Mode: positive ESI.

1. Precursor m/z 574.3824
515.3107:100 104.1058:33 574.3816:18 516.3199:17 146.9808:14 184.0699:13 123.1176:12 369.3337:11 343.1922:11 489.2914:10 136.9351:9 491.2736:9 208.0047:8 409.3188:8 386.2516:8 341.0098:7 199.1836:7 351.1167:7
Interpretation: Likely formula C28H58NO7P ([M+Na]+, ion C28H58NNaO7P+). Class: Glycerophospholipids. RT 10.3 min.
Possible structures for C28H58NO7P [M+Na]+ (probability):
  CC(C)CCCCCCCCCCCCCC(C)CC(=O)OCC(O)COP(=O)([O-])OCC[N+](C)(C)C, p=0.10
  CCCCCCCCCCCCCCCCOC(C)(C)C(COP(=O)([O-])OCC[N+](C)(C)C)OC(C)=O, p=0.08
  none of these, p=0.82
Annotated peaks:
  104.1058 C5H14NO+
  123.1176 C9H15+
  146.9808 C2H5NaO4P+
  369.3337 C23H45O3+
  489.2914 C23H47NaO7P+
  515.3107 C25H49NaO7P+
  574.3816 precursor

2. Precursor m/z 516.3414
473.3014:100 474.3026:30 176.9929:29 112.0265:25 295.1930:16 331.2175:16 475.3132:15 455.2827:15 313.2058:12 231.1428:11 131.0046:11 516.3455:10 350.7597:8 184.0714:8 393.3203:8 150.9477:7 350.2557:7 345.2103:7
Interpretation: Best ion formula, uncertain: C25H52NNaO6P+. Class: Glycerophospholipids. RT 10.5 min.
Annotated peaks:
  176.9929 C3H7NaO5P+
  473.3014 C23H47NaO6P+
  475.3132 C23H49NaO6P+
  516.3455 precursor

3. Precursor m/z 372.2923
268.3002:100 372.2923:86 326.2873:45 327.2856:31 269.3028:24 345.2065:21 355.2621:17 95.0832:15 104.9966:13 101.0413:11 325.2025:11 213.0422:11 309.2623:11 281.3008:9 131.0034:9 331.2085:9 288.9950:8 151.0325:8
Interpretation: Best ion formula, uncertain: C21H42NO2S+. RT 10.5 min.
Annotated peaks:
  101.0413 C5H9S+
  268.3002 C18H38N+
  309.2623 C20H37S+
  326.2873 C20H40NS+
  372.2923 precursor

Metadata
Species: Mus musculus
Acquired on: maXis
Preparation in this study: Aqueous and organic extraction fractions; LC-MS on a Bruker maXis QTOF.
Extract: aqueous
Study: Mouse dataset
Keywords: Mouse
